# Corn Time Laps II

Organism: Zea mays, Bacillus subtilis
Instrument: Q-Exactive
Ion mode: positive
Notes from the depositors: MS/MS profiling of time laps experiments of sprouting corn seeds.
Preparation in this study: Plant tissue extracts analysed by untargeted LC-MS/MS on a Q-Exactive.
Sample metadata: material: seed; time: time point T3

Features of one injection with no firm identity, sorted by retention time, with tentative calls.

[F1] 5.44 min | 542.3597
81.0702 9 C6H9+
83.0607 7 C4H7N2+
84.0446 20 C4H6NO+
86.0966 9 C5H12N+
87.0551 5 C3H7N2O+
95.0854 5 C7H11+
102.0915 9 C5H12NO+
104.0529 14
120.0808 100 C8H10N+
122.0968 6 C8H12N+
123.1166 10 C9H15+
124.1202 3
130.0500 46 C5H8NO3+
133.0610 28 C4H9N2O3+
147.0765 46 C5H11N2O3+
215.1279 3
282.2784 9 C18H36NO+
283.2630 14 C18H35O2+
284.2677 10
285.2698 10
340.3211 8 C21H42NO2+
341.3250 22
342.3276 19 C25H42+•
382.3117 12 C26H40NO+
What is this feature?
Ion C31H48N3O5+, likely [M+H]+ of C31H47N3O5; structure open. Class: Carboxylic acids and derivatives. A better scan would help confirm this. (p = 0.84).
Chance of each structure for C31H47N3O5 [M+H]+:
  CCCCCC=CCC=CCCCCCCCC(=O)NC(Cc1ccccc1)C(=O)NC(CC(N)=O)C(=O)O (in silico) (13%)
  CCCCCC=CCC=CCCCCCCCC(=O)NC(CC(N)=O)C(=O)NC(Cc1ccccc1)C(=O)O (in silico) (4%)
  none of these (83%)

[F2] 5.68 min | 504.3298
81.0699 1 C6H9+
92.0494 1
95.0853 2 C7H11+
100.9696 1
135.1162 1 C10H15+
145.1009 1
163.1115 1 C11H15O+
190.1217 5 C12H16NO+
208.1318 2 C10H19NNaO2+
211.0943 28 C9H16NaO4+
212.0975 12
225.1097 18 C10H18NaO4+
226.1142 12
236.1293 7 C13H18NO3+
254.1385 7 C13H20NO4+
314.7005 1
316.2338 1
332.1816 5 C17H27NNaO4+
388.2435 2 C21H35NNaO4+
392.2014 4
444.3075 17 C25H43NNaO4+ (C2H4O2 lost)
504.3265 100 C27H47NNaO6+ precursor
Identity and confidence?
Ion C27H47NNaO6+, likely [M+Na]+ of C27H47NO6; structure open. (p = 0.78)

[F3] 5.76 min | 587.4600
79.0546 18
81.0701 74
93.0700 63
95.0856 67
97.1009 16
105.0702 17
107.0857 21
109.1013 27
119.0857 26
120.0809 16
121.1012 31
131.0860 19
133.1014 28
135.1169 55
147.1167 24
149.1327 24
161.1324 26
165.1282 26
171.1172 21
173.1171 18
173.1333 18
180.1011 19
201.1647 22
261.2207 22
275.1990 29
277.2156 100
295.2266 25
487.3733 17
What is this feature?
Small ions: 173.1333 C13H17+, 171.1172 C13H15+, 165.1282 C11H17O+, 161.1324 C12H17+, 149.1327 C11H17+, 147.1167 C11H15+, 135.1169 C10H15+, 133.1014 C10H13+, 131.0860 C10H11+, 121.1012 C9H13+, 120.0809 C8H10N+, 119.0857 C9H11+, 109.1013 C8H13+, 107.0857 C8H11+, 105.0702 C8H9+, 97.1009 C7H13+, 95.0856 C7H11+, 93.0700 C7H9+, 81.0701 C6H9+, 79.0546 C6H7+. Often a marker: 120.0809 (phenylalanine immonium); isomers are possible. Candidate ion formulas, none certain: C32H63N2O7+ 0.08.

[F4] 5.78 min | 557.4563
79.0544 24 C6H7+
81.0701 98 C6H9+
83.0857 11 C6H11+
91.0542 12 C7H7+
93.0700 33 C7H9+
95.0856 100 C7H11+
97.1012 8 C7H13+
105.0700 9 C8H9+
107.0856 26 C8H11+
109.1013 36 C8H13+
119.0857 9 C9H11+
121.1012 25 C9H13+
123.1168 22 C9H15+
131.0856 12 C10H11+
133.1008 8 C10H13+
135.1168 23 C10H15+
137.1326 17 C10H17+
145.1015 9 C11H13+
147.1167 8 C11H15+
149.1327 19 C11H17+
159.1175 9 C12H15+
163.1479 10 C12H19+
173.1324 15 C13H17+
243.2097 8 C18H27+
261.2209 16 C18H29O+
279.2314 32 C18H31O2+
447.3490 12 C28H47O4+
557.4603 22 C36H61O4+ precursor
Annotation?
Best ion formula, uncertain: C36H61O4+. (p = 0.70)

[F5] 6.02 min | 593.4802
79.0543 13 C6H7+
81.0700 80 C6H9+
83.0854 9 C6H11+
93.0700 42 C7H9+
95.0857 61 C7H11+
107.0856 29 C8H11+
109.1011 21 C8H13+
111.0805 15 C7H11O+
117.0700 8 C9H9+
119.0855 15 C9H11+
121.1012 22 C9H13+
123.1166 15 C9H15+
133.1012 22 C10H13+
135.1164 23 C10H15+
137.1325 7 C10H17+
149.1328 62 C11H17+
159.1170 36 C12H15+
177.1272 27 C12H17O+
195.1380 100 C12H19O2+
213.0764 30 C10H13O5+
213.1482 21 C12H21O3+
277.2154 25 C18H29O2+
279.2322 38 C18H31O2+
280.2348 27
447.3466 8 C28H47O4+
481.2778 14
557.4539 8 C36H61O4+ (2 H2O lost)
558.4600 17
What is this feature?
Best ion formula, uncertain: C36H65O6+. Another ion of the same compound would help confirm this. (p = 0.64)

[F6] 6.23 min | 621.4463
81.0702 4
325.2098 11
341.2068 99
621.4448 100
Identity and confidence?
Candidate ion formulas, none certain: C35H61N2O7+ 0.19.

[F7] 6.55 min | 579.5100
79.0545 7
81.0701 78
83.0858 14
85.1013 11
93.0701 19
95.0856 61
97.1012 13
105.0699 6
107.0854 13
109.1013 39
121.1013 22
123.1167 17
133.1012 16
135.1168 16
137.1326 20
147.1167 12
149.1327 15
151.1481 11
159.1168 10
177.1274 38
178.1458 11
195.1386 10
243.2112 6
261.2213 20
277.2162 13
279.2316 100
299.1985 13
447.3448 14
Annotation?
Candidate ion formulas, none certain: C35H67N2O4+ 0.55; C40H67O2+ 0.10. If C35H67N2O4+: assigned ions: 299.1985 C15H27N2O4+, 279.2316 C18H31O2+, 277.2162 C18H29O2+, 261.2213 C18H29O+, 243.2112 C18H27+, 195.1386 C12H19O2+, 177.1274 C12H17O+, 159.1168 C12H15+, 151.1481 C11H19+, 149.1327 C11H17+, 147.1167 C11H15+, 137.1326 C10H17+, 135.1168 C10H15+, 133.1012 C10H13+, 123.1167 C9H15+, 121.1013 C9H13+, 109.1013 C8H13+, 107.0854 C8H11+, 105.0699 C8H9+, 97.1012 C7H13+, 95.0856 C7H11+, 93.0701 C7H9+, 85.1013 C6H13+, 83.0858 C6H11+, 81.0701 C6H9+, 79.0545 C6H7+.

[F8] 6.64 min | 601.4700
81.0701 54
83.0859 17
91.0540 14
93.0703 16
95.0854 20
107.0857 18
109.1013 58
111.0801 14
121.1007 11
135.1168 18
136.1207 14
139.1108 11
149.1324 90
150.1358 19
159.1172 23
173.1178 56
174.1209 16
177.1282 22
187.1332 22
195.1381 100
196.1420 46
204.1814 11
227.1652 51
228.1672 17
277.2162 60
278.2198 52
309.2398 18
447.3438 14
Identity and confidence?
Small ions: 173.1178 C9H17O3+, 159.1172 C12H15+, 149.1324 C11H17+, 135.1168 C10H15+, 121.1007 C9H13+, 109.1013 C8H13+, 107.0857 C8H11+, 95.0854 C7H11+, 93.0703 C7H9+, 91.0540 C7H7+, 83.0859 C6H11+, 81.0701 C6H9+.
